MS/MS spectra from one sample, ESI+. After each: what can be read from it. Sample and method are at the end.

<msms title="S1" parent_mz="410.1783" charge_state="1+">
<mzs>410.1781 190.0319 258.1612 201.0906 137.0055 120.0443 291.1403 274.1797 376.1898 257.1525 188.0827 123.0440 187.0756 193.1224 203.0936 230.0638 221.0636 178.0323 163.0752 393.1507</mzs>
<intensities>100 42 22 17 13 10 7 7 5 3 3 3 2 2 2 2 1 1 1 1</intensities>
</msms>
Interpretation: Likely formula C24H27NO3S ([M+H]+, ion C24H28NO3S+). Likely class: Benzopyrans. Observed at 4.5 min.
Fragment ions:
- 120.0443 C7H6NO+
- 123.0440 C7H7O2+
- 137.0055 C7H5OS+
- 187.0756 C12H11O2+
- 190.0319 C10H8NOS+
- 193.1224 C12H17O2+
- 201.0906 C13H13O2+
- 230.0638 C13H12NOS+ (loss of C11H16O2)
- 257.1525 C17H21O2+ (loss of C7H7NOS)
- 258.1612 C17H22O2+•
- 274.1797 C17H24NO2+ (loss of C7H4OS)
- 291.1403 C17H23O2S+ (loss of C7H5NO)
- 376.1898 C24H26NO3+ (loss of H2S)
- 410.1781 C24H28NO3S+ precursor

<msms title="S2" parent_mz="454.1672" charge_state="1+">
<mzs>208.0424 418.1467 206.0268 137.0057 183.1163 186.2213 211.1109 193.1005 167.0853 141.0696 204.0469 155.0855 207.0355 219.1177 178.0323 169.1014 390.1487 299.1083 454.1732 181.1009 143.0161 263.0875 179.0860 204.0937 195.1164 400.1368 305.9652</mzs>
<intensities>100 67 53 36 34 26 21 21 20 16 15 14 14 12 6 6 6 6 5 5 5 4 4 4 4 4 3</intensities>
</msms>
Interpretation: Ranked ion formulas (unconfirmed): C25H28NO5S+ 0.59. Top candidate: [M+H]+ of C25H27NO5S. Under C25H28NO5S+: fragments: 418.1467 C25H24NO3S+, 299.1083 C18H19O2S+, 263.0875 C18H15S+, 219.1177 C17H15+, 211.1109 C15H15O+, 208.0424 C10H10NO2S+, 206.0268 C10H8NO2S+, 204.0469 C11H10NOS+, 193.1005 C15H13+, 183.1163 C14H15+, 181.1009 C14H13+, 178.0323 C9H8NOS+, 169.1014 C13H13+, 167.0853 C13H11+, 155.0855 C12H11+, 143.0161 C6H7O2S+, 141.0696 C11H9+, 137.0057 C7H5OS+. Neutral losses: 2 H2O to 418.1467. Observed at 4.5 min.

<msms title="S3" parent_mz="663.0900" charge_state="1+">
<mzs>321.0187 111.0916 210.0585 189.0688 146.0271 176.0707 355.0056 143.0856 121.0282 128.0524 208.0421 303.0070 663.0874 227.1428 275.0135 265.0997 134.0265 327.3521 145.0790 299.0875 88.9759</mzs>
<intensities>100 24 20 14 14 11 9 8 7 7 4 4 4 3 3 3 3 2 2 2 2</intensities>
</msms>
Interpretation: Low-mass fragments fit 143.0856 C11H11+, 111.0916 C6H11N2+. Observed at 4.5 min.

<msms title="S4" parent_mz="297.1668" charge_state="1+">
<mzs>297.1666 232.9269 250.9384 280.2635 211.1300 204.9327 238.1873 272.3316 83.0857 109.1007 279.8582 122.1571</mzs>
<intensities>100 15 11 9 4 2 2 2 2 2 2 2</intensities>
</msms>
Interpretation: The ion is C14H26NaO5+. This ion alone may not settle the call. Observed at 4.5 min.

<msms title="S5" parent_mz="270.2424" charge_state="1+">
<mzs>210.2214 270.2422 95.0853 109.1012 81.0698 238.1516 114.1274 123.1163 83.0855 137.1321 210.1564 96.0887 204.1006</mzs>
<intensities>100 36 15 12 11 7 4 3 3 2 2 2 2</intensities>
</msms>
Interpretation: Likely formula C16H31NO2 ([M+H]+, ion C16H32NO2+). Observed at 4.6 min.
Fragment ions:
- 81.0698 C6H9+ (loss of C10H23NO2)
- 95.0853 C7H11+ (loss of C9H21NO2)
- 109.1012 C8H13+ (loss of C8H19NO2)
- 210.2214 C14H28N+ (loss of C2H4O2)
- 270.2422 C16H32NO2+ precursor

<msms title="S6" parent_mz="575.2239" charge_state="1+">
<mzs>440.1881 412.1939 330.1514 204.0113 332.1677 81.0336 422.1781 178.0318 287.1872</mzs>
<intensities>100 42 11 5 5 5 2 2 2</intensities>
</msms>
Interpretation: Ranked ion formulas (unconfirmed): C29H39N2O6S2+ 0.15. Observed at 4.6 min.

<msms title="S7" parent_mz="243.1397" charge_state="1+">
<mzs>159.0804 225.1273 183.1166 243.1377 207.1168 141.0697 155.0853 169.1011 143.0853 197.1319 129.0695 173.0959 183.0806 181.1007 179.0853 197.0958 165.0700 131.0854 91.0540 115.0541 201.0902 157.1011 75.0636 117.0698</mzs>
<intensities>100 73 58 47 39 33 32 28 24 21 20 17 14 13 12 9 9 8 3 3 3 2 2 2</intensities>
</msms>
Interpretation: Low-mass fragments fit 169.1011 C13H13+, 141.0697 C11H9+, 131.0854 C10H11+. Observed at 4.6 min.

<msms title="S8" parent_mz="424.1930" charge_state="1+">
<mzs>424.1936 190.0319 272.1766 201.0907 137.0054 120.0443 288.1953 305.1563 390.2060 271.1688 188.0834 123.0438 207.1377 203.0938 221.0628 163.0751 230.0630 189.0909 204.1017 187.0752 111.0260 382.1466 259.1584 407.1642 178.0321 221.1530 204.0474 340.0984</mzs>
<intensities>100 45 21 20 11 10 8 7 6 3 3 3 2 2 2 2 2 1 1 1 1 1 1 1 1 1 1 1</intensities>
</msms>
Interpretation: Ranked ion formulas (unconfirmed): C25H30NO3S+ 0.76. Top candidate: [M+H]+ of C25H29NO3S. Under C25H30NO3S+: assigned ions: 390.2060 C25H28NO3+, 305.1563 C18H25O2S+, 288.1953 C18H26NO2+, 271.1688 C18H23O2+, 207.1377 C13H19O2+, 201.0907 C13H13O2+, 190.0319 C10H8NOS+, 137.0054 C7H5OS+, 123.0438 C7H7O2+, 120.0443 C7H6NO+. Neutral losses: H2S to 390.2060. Observed at 4.6 min.

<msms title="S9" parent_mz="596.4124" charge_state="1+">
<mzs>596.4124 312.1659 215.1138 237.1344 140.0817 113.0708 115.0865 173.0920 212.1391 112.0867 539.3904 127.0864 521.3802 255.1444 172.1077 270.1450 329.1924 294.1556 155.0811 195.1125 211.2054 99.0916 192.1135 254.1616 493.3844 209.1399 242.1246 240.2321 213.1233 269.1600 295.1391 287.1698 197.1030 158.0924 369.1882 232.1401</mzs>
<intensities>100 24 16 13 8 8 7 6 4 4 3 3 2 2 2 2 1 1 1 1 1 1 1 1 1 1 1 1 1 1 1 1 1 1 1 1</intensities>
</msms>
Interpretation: Low-mass fragments fit 173.0920 C7H13N2O3+, 172.1077 C7H14N3O2+, 140.0817 C6H10N3O+, 115.0865 C5H11N2O+, 113.0708 C5H9N2O+, 112.0867 C5H10N3+. Observed at 4.6 min.

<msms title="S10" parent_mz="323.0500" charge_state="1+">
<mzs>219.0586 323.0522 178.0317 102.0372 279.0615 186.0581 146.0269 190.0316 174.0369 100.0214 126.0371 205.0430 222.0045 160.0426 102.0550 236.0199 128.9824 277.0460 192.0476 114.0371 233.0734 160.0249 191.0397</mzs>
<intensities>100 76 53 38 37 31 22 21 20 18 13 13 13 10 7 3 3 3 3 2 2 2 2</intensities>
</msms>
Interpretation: [M+H]+ of C14H14N2O3S2, probably CN1C(C(=O)O)CSC1c1csc(-c2ccccc2O)n1. Likely class: Carboxylic acids and derivatives. Observed at 4.7 min.
Fragment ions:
- 100.0214 C4H6NS+
- 102.0372 C4H8NS+
- 102.0550 C4H8NO2+
- 126.0371 C6H8NS+ (loss of C8H7NO3S)
- 146.0269 C5H8NO2S+ (*C1SCC(C(=O)O)N1C)
- 160.0426 C6H10NO2S+ (loss of C8H5NOS)
- 174.0369 C10H8NS+ (loss of C4H7NO3S)
- 178.0317 C9H8NOS+ (*c1csc(-c2ccccc2O)n1)
- 186.0581 C8H12NO2S+ (loss of C6H3NOS)
- 190.0316 C10H8NOS+ (loss of C4H7NO2S)
- 205.0430 C10H9N2OS+ (loss of C4H6O2S)
- 219.0586 C11H11N2OS+ (loss of C3H4O2S)
- 222.0045 C10H8NOS2+ (loss of C4H7NO2)
- 279.0615 C13H15N2OS2+ (loss of CO2)
- 323.0522 C14H15N2O3S2+ precursor
Chance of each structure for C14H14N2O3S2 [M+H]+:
- CN1C(C(=O)O)CSC1c1csc(-c2ccccc2O)n1 71%
- other 29%

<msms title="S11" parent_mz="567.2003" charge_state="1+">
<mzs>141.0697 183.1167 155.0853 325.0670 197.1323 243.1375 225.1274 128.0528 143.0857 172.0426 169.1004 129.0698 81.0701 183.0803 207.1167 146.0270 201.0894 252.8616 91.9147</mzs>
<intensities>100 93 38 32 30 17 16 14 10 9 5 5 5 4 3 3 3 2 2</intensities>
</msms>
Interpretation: Ranked ion formulas (unconfirmed): C26H35N2O10S+ 0.18. Low-mass fragments fit 169.1004 C13H13+, 155.0853 C12H11+, 143.0857 C11H11+, 141.0697 C11H9+. Observed at 4.7 min.

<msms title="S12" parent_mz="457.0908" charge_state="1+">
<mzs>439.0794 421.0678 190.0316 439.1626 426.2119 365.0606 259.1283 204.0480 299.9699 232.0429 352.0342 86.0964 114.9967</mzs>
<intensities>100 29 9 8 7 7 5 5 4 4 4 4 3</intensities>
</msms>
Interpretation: Ranked ion formulas (unconfirmed): C18H21N2O10S+ 0.52. Top candidate: [M+H]+ of C18H20N2O10S. Under C18H21N2O10S+: peaks explained: 439.0794 C18H19N2O9S+, 421.0678 C18H17N2O8S+, 365.0606 C15H13N2O9+, 352.0342 C11H14NO10S+, 232.0429 C12H10NO2S+, 204.0480 C11H10NOS+, 190.0316 C10H8NOS+. Neutral losses: H2O to 439.0794, 2 H2O to 421.0678. Observed at 4.7 min.

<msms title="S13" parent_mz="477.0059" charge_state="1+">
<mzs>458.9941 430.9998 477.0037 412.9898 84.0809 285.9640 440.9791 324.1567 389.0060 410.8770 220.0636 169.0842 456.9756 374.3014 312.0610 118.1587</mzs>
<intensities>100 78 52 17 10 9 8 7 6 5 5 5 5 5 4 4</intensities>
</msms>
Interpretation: Ranked ion formulas (unconfirmed): C16H11F2N2O11S+ 0.21. Neutral losses: H2O to 458.9941, CH2O2 to 430.9998, CH2O2 + H2O to 412.9898. Low-mass fragments fit 84.0809 C5H10N+. Observed at 4.7 min.

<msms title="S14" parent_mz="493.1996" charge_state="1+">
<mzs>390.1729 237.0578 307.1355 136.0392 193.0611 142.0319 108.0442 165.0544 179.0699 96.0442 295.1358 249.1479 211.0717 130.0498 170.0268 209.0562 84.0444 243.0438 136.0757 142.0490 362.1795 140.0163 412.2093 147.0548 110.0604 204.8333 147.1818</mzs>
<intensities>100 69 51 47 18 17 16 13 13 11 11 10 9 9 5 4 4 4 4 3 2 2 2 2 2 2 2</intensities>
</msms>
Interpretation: Ranked ion formulas (unconfirmed): C24H33N2O7S+ 0.20. Low-mass fragments fit 130.0498 C5H8NO3+. Observed at 4.7 min.

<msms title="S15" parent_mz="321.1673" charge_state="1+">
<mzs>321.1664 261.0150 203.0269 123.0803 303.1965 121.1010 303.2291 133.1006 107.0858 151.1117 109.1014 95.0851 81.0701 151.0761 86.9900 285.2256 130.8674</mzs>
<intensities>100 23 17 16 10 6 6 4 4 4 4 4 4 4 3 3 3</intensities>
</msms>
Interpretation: The ion is C16H26NaO5+. This ion alone may not settle the call. Observed at 4.8 min.

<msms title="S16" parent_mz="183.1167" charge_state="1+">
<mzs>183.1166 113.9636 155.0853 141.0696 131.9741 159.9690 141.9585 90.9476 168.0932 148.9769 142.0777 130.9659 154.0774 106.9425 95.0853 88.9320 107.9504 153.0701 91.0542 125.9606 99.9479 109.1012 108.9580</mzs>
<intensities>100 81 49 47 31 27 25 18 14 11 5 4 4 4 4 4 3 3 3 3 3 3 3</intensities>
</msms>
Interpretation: Best ion formula, uncertain: C14H15+. Observed at 4.8 min.

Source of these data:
Source: Pseudomonas
Instrument: Q Exactive
Preparation in this study: Crude Pseudomonas extract fractionated by SPE (20-100%) and numbered chromatographic fractions; LC-MS/MS on a Q Exactive.
Sample: fraction: 12
Dataset: Fractions Pseudomonas
